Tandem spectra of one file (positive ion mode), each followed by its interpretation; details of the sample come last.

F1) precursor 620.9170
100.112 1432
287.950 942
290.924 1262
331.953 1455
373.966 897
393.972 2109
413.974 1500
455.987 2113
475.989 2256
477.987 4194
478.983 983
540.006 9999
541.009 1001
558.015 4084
Reads as inorganic or metal-containing ion. Confidence 0.80. Eluted at 7.2 min.

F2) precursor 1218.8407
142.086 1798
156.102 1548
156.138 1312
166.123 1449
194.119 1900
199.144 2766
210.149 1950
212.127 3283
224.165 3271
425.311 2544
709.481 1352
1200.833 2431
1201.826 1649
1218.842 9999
C62H112N11O13+; most likely C62H111N11O13 as [M+H]+. No structure assigned. Likely class: Peptidomimetics. Confidence 0.96. Eluted at 7.2 min.
Structure candidates for C62H111N11O13 [M+H]+, most likely first: 0.30 Cyclosporin C, CC=CCC(C)C(O)C1C(=O)NC(C(C)O)C(=O)N(C)CC(=O)N(C)C(CC(C)C)C(=O)NC(C(C)C)C(=O)N(C)C(CC(C)C)C(=O)NC(C)C(=O)NC(C)C(=O)N(C)C(CC(C)C)C(=O)N(C)C(CC(C)C)C(=O)N(C)C(C(C)C)C(=O)N1C | 0.22 [8'-Hydroxy-MeBmt]1-CsA, CCC1NC(=O)C(C(O)C(C)CC=CCO)N(C)C(=O)C(C(C)C)N(C)C(=O)C(CC(C)C)N(C)C(=O)C(CC(C)C)N(C)C(=O)C(C)NC(=O)C(C)NC(=O)C(CC(C)C)N(C)C(=O)C(C(C)C)NC(=O)C(CC(C)C)N(C)C(=O)CN(C)C1=O | 0.08 CC=CCC(C)C(O)C1C(=O)NC(CCO)C(=O)N(C)CC(=O)N(C)C(CC(C)C)C(=O)NC(C(C)C)C(=O)N(C)C(CC(C)C)C(=O)NC(C)C(=O)NC(C)C(=O)N(C)C(CC(C)C)C(=O)N(C)C(CC(C)C)C(=O)N(C)C(C(C)C)C(=O)N1C | 0.07 CCC1NC(=O)C(C2OC(C)(O)CCC2C)N(C)C(=O)C(C(C)C)N(C)C(=O)C(CC(C)C)N(C)C(=O)C(CC(C)C)N(C)C(=O)C(C)NC(=O)C(C)NC(=O)C(CC(C)C)N(C)C(=O)C(C(C)C)NC(=O)C(CC(C)C)N(C)C(=O)CN(C)C1=O | 0.04 CC=CCC(C)C(O)C1C(=O)NC(CC)C(=O)N(C)CC(=O)N(C)C(CC(C)(C)O)C(=O)NC(C(C)C)C(=O)N(C)C(CC(C)C)C(=O)NC(C)C(=O)NC(C)C(=O)N(C)C(CC(C)C)C(=O)N(C)C(CC(C)C)C(=O)N(C)C(C(C)C)C(=O)N1C | 0.29 other
Peaks: 142.086 = C7H12NO2+ | 156.102 = C8H14NO2+ | 156.138 = C9H18NO+ | 166.123 = C10H16NO+ | 199.144 = C10H19N2O2+ | 210.149 = C12H20NO2+ | 212.127 = C11H18NO3+ | 224.165 = C13H22NO2+ | 1200.833 = C62H110N11O12+ (loss of H2O) | 1218.842 = C62H112N11O13+ (precursor)

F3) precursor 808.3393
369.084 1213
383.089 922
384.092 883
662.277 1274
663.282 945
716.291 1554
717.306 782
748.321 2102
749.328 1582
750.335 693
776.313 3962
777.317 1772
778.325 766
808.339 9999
Tentatively Rifaximin, COC1C=COC2(C)Oc3c(C)c(O)c4c(O)c(c5c(nc6cc(C)ccn65)c4c3C2=O)NC(=O)C(C)=CC=CC(C)C(O)C(C)C(O)C(C)C(OC(C)=O)C1C (C43H51N3O11, [M+Na]+). Confidence 0.68. Eluted at 9.2 min.
Structure candidates for C43H51N3O11 [M+Na]+, most likely first: 0.68 Rifaximin, COC1C=COC2(C)Oc3c(C)c(O)c4c(O)c(c5c(nc6cc(C)ccn65)c4c3C2=O)NC(=O)C(C)=CC=CC(C)C(O)C(C)C(O)C(C)C(OC(C)=O)C1C | 0.10 COC1C=COC2(C)Oc3c(C)c(O)c4c(c3C2=O)C(N)=C(Nc2ccccc2)C(=NC(=O)C(C)=CC=CC(C)C(O)C(C)C(O)C(C)C(OC(C)=O)C1C)C4=O | 0.06 COC1C=COC2(C)Oc3c(C)c(O)c4c(O)c(c5c(nc6c(C)cccn65)c4c3C2=O)NC(=O)C(C)=CC=CC(C)C(O)C(C)C(O)C(C)C(OC(C)=O)C1C | 0.05 COC1C=COC2(C)Oc3c(C)c(O)c4c(O)c(c5c(nc6ccc(C)cn65)c4c3C2=O)NC(=O)C(C)=CC=CC(C)C(O)C(C)C(O)C(C)C(OC(C)=O)C1C | 0.04 CCc1ccn2c(c1)nc1c3c4c5cc(O)c3c(O)c(c12)NC(=O)C(C)=CC=CC(C)C(O)C(C)C(O)C(C)C(OC(C)=O)C(C)C(OC)C=COC(C)(O5)C4=O | 0.07 other
Peaks: 662.277 = C40H40NO8+ | 716.291 = C40H43N3NaO8+ (loss of C3H8O3) | 717.306 = C42H46NaO9+ (loss of CH5N3O2) | 776.313 = C42H47N3NaO10+ (loss of CH4O) | 778.325 = C42H49N3NaO10+ (loss of CH2O) | 808.339 = C43H51N3NaO11+ (precursor)

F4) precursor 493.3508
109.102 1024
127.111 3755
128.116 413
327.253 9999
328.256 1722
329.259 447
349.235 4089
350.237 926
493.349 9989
Best ion formula, uncertain: C27H50NaO6+. Eluted at 9.9 min.
Peaks: 109.102 = C8H13+ | 127.111 = C8H15O+ | 327.253 = C19H35O4+ | 349.235 = C19H34NaO4+ | 493.349 = C27H50NaO6+ (precursor)

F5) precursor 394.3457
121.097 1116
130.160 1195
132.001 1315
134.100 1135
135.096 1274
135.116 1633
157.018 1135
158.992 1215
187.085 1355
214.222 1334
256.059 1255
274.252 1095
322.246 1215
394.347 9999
Best ion formula, uncertain: C28H44N+. The call may need more than this one scan. Eluted at 10.7 min.

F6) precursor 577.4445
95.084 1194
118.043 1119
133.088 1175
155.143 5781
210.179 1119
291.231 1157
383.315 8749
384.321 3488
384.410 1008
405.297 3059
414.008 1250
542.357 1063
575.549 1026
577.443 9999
Best ion formula, uncertain: C33H62NaO6+. Eluted at 11.3 min.
Peaks: 155.143 = C10H19O+ | 383.315 = C23H43O4+ | 405.297 = C23H42NaO4+ | 577.443 = C33H62NaO6+ (precursor)

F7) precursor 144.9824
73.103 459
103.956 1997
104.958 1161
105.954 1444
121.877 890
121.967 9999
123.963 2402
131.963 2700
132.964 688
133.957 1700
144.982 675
Reads as inorganic or metal-containing ion. Confidence 0.80. Eluted at 12.6 min.

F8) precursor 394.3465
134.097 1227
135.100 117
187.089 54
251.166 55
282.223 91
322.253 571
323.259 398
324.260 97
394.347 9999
[M+H]+ of C28H43N, probably DODPA, CC(C)(C)CC(C)(C)c1ccc(Nc2ccc(C(C)(C)CC(C)(C)C)cc2)cc1. Likely class: Benzene and substituted derivatives. Confidence 0.71. Eluted at 10.0 min.
Structure candidates for C28H43N [M+H]+, most likely first: 0.71 DODPA, CC(C)(C)CC(C)(C)c1ccc(Nc2ccc(C(C)(C)CC(C)(C)C)cc2)cc1 | 0.12 CCCCCC(C)(C)c1ccc(Nc2ccc(C(C)(C)CCCCC)cc2)cc1 | 0.04 CCC(C)(C)C(C)(C)c1ccc(Nc2ccc(C(C)(C)C(C)(C)CC)cc2)cc1 | 0.13 other
Peaks: 134.097 = C9H12N+ | 282.223 = C20H28N+ (piece *c1ccc(Nc2ccc(C(C)(C)CC(C)(C)C)cc2)cc1) | 322.253 = C23H32N+ (piece *C(C)(C)c1ccc(Nc2ccc(C(C)(C)CC(C)(C)C)cc2)cc1) | 323.259 = C23H33N+• | 394.347 = C28H44N+ (precursor)

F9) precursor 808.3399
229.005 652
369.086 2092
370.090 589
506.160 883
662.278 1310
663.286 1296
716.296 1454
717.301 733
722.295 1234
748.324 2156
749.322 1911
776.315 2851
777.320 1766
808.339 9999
Tentatively Rifaximin, COC1C=COC2(C)Oc3c(C)c(O)c4c(O)c(c5c(nc6cc(C)ccn65)c4c3C2=O)NC(=O)C(C)=CC=CC(C)C(O)C(C)C(O)C(C)C(OC(C)=O)C1C (C43H51N3O11, [M+Na]+). Confidence 0.67. Eluted at 9.2 min.
Structure candidates for C43H51N3O11 [M+Na]+, most likely first: 0.67 Rifaximin, COC1C=COC2(C)Oc3c(C)c(O)c4c(O)c(c5c(nc6cc(C)ccn65)c4c3C2=O)NC(=O)C(C)=CC=CC(C)C(O)C(C)C(O)C(C)C(OC(C)=O)C1C | 0.11 COC1C=COC2(C)Oc3c(C)c(O)c4c(c3C2=O)C(N)=C(Nc2ccccc2)C(=NC(=O)C(C)=CC=CC(C)C(O)C(C)C(O)C(C)C(OC(C)=O)C1C)C4=O | 0.05 COC1C=COC2(C)Oc3c(C)c(O)c4c(O)c(c5c(nc6cc(C)ccn65)c4c3C2=O)NC(=O)C(C)=CC=CC(C)C(O)C(C)C(O)CC(C)(OC(C)=O)C1C | 0.05 COC1C=COC2(C)Oc3c(C)c(O)c4c(O)c(c5c(nc6c(C)cccn65)c4c3C2=O)NC(=O)C(C)=CC=CC(C)C(O)C(C)C(O)C(C)C(OC(C)=O)C1C | 0.04 COC1C=COC2(C)Oc3c(C)c(O)c4c(O)c(c5c(nc6ccc(C)cn65)c4c3C2=O)NC(=O)C(C)=CC=CC(C)C(O)C(C)C(O)C(C)C(OC(C)=O)C1C | 0.08 other
Peaks: 229.005 = C5H6N2NaO7+ | 748.324 = C43H46N3O9+ (loss of H5NaO2) | 776.315 = C42H47N3NaO10+ (loss of CH4O) | 777.320 = C42H48N3NaO10+• | 808.339 = C43H51N3NaO11+ (precursor)

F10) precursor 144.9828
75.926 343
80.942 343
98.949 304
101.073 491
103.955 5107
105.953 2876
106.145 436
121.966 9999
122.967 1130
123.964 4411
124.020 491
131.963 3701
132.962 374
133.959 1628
Reads as inorganic or metal-containing ion. Confidence 0.80. Eluted at 14.0 min.

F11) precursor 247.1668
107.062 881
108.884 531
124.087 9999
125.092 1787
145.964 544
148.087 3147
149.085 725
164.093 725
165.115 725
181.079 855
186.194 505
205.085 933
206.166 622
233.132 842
Best ion formula, uncertain: C12H19N6+. This scan alone may not settle the call. Confidence 0.86. Eluted at 9.7 min.
Peaks: 124.087 = C6H10N3+ | 148.087 = C8H10N3+ (loss of C4H9N3) | 164.093 = C7H10N5+ (loss of C5H9N)

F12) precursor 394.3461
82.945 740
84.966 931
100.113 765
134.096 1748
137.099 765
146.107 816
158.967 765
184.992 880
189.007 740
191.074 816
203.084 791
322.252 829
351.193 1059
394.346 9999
Best ion formula, uncertain: C28H44N+. The call may need more than this one scan. Eluted at 10.5 min.

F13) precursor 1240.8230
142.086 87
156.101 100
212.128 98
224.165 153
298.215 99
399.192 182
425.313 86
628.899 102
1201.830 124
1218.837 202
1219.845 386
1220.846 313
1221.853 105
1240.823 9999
Best ion formula, uncertain: C62H111N11NaO13+. Eluted at 7.3 min.

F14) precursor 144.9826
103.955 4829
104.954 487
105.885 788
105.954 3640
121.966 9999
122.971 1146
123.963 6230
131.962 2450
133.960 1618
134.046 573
Reads as inorganic or metal-containing ion. Confidence 0.80. Eluted at 10.4 min.

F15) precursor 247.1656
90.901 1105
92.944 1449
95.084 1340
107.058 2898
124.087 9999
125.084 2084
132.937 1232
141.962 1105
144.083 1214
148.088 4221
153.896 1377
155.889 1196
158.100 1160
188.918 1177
Best ion formula, uncertain: C12H19N6+. Some main peaks are unassigned, so the spectrum may be mixed. Eluted at 8.6 min.

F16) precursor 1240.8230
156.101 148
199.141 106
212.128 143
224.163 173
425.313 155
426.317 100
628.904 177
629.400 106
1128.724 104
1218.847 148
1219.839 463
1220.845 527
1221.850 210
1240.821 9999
Best ion formula, uncertain: C62H111N11NaO13+. Confidence 0.67. Eluted at 7.3 min.
Peaks: 156.101 = C8H14NO2+ | 212.128 = C11H18NO3+ | 224.163 = C13H22NO2+ | 1240.821 = C62H111N11NaO13+ (precursor)

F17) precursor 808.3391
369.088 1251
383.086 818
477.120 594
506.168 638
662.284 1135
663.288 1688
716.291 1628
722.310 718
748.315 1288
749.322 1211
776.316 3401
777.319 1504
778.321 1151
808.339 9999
Tentatively Rifaximin, COC1C=COC2(C)Oc3c(C)c(O)c4c(O)c(c5c(nc6cc(C)ccn65)c4c3C2=O)NC(=O)C(C)=CC=CC(C)C(O)C(C)C(O)C(C)C(OC(C)=O)C1C (C43H51N3O11, [M+Na]+). Confidence 0.67. Eluted at 8.5 min.
Structure candidates for C43H51N3O11 [M+Na]+, most likely first: 0.67 Rifaximin, COC1C=COC2(C)Oc3c(C)c(O)c4c(O)c(c5c(nc6cc(C)ccn65)c4c3C2=O)NC(=O)C(C)=CC=CC(C)C(O)C(C)C(O)C(C)C(OC(C)=O)C1C | 0.10 COC1C=COC2(C)Oc3c(C)c(O)c4c(c3C2=O)C(=N)C(Nc2ccccc2)=C(NC(=O)C(C)=CC=CC(C)C(O)C(C)C(O)C(C)C(OC(C)=O)C1C)C4=O | 0.06 COC1C=COC2(C)Oc3c(C)c(O)c4c(O)c(c5c(nc6cc(C)ccn65)c4c3C2=O)NC(=O)C(C)=CC=CC(C)C(O)C(C)C(O)CC(C)(OC(C)=O)C1C | 0.05 COC1C=COC2(C)Oc3c(C)c(O)c4c(O)c(c5c(nc6c(C)cccn65)c4c3C2=O)NC(=O)C(C)=CC=CC(C)C(O)C(C)C(O)C(C)C(OC(C)=O)C1C | 0.04 CCc1ccn2c(c1)nc1c3c4c5cc(O)c3c(O)c(c12)NC(=O)C(C)=CC=CC(C)C(O)C(C)C(O)C(C)C(OC(C)=O)C(C)C(OC)C=COC(C)(O5)C4=O | 0.08 other
Peaks: 722.310 = C41H44N3O9+ (loss of C2H7NaO2) | 748.315 = C41H47N3NaO9+ (loss of C2H4O2) | 749.322 = C41H48N3NaO9+• | 776.316 = C42H47N3NaO10+ (loss of CH4O) | 808.339 = C43H51N3NaO11+ (precursor)

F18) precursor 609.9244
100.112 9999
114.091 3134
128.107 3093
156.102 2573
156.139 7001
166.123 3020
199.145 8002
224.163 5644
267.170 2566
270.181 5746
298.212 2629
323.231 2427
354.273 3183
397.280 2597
Fragments with one fitting formula: 156.139 C9H18NO+, 156.102 C8H14NO2+, 100.112 C6H14N+. Eluted at 7.2 min.

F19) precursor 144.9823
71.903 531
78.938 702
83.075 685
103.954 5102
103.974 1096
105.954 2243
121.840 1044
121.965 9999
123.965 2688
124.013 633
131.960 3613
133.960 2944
Reads as inorganic or metal-containing ion. Confidence 0.80. Eluted at 13.1 min.

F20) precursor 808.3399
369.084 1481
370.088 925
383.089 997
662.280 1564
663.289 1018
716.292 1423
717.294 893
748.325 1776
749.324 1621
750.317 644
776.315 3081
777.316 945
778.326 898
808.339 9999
[M+Na]+ of C43H51N3O11, probably Rifaximin, COC1C=COC2(C)Oc3c(C)c(O)c4c(O)c(c5c(nc6cc(C)ccn65)c4c3C2=O)NC(=O)C(C)=CC=CC(C)C(O)C(C)C(O)C(C)C(OC(C)=O)C1C. Confidence 0.71. Eluted at 9.2 min.
Structure candidates for C43H51N3O11 [M+Na]+, most likely first: 0.71 Rifaximin, COC1C=COC2(C)Oc3c(C)c(O)c4c(O)c(c5c(nc6cc(C)ccn65)c4c3C2=O)NC(=O)C(C)=CC=CC(C)C(O)C(C)C(O)C(C)C(OC(C)=O)C1C | 0.10 COC1C=COC2(C)Oc3c(C)c(O)c4c(c3C2=O)C(N)=C(Nc2ccccc2)C(=NC(=O)C(C)=CC=CC(C)C(O)C(C)C(O)C(C)C(OC(C)=O)C1C)C4=O | 0.06 COC1C=COC2(C)Oc3c(C)c(O)c4c(O)c(c5c(nc6c(C)cccn65)c4c3C2=O)NC(=O)C(C)=CC=CC(C)C(O)C(C)C(O)C(C)C(OC(C)=O)C1C | 0.04 COC1C=COC2(C)Oc3c(C)c(O)c4c(O)c(c5c(nc6ccc(C)cn65)c4c3C2=O)NC(=O)C(C)=CC=CC(C)C(O)C(C)C(O)C(C)C(OC(C)=O)C1C | 0.03 CCc1ccn2c(c1)nc1c3c4c5cc(O)c3c(O)c(c12)NC(=O)C(C)=CC=CC(C)C(O)C(C)C(O)C(C)C(OC(C)=O)C(C)C(OC)C=COC(C)(O5)C4=O | 0.06 other
Peaks: 369.084 = C20H14N2NaO4+ | 662.280 = C37H41N3NaO7+ | 717.294 = C37H46N2NaO11+ (loss of C6H5N) | 748.325 = C43H46N3O9+ (loss of H5NaO2) | 750.317 = C43H46N2O10+• | 776.315 = C42H47N3NaO10+ (loss of CH4O) | 778.326 = C42H49N3NaO10+ (loss of CH2O) | 808.339 = C43H51N3NaO11+ (precursor)

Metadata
MS platform: maXis
Sample: method: maXis, positive mode; material: 137 standards mixture; dose: 5uM; run type: standard
Project: 137 Standards maXis No Background Positive
